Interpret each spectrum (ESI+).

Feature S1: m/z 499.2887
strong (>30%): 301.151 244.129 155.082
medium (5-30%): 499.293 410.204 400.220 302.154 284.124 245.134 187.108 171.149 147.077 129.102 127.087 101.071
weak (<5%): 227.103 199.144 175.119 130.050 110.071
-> Main product ions: 301.151 C12H21N4O5+, 244.129 C10H18N3O4+, 155.082 C7H11N2O2+. Likely formula C22H38N6O7 ([M+H]+, ion C22H39N6O7+). Likely class: Polypeptides. Observed at 0.7 min.
Chance of each structure for C22H38N6O7 [M+H]+: CC(C)C(N)C(=O)NC(C(=O)NCC(=O)N1CCCC1C(=O)NC(CCC(N)=O)C(=O)O)C(C)C (in silico) (0.17); none of these (0.83)

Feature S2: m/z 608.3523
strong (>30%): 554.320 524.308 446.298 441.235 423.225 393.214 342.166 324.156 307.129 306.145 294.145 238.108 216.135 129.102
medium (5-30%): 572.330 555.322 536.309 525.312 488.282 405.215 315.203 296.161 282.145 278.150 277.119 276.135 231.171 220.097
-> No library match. No formula scored well. Neutral losses: 2 H2O to 572.330, 3 H2O to 554.320. Observed at 0.7 min.

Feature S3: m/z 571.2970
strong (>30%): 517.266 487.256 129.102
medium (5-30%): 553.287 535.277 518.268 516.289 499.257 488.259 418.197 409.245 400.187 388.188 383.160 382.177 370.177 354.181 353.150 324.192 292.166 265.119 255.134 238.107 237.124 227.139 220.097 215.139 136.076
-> Assigned ions: 517.266 C26H37N4O7+, 499.257 C26H35N4O6+, 292.166 C15H22N3O3+, 255.134 C12H19N2O4+, 227.139 C11H19N2O3+, 215.139 C10H19N2O3+. Ion formula probably C26H43N4O10+. Observed at 0.8 min.

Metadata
Source: Mitsuaria sp. PDC51
MS platform: Q Exactive
Sample metadata: strain: Mitsuaria sp. PDC51; material: culture supernatant; method: C18 reverse phase, positive mode, Q Exactive; medium: R2A; extract: methanol-water (1:1)
Dataset: Populus trees 153 microbial isolates
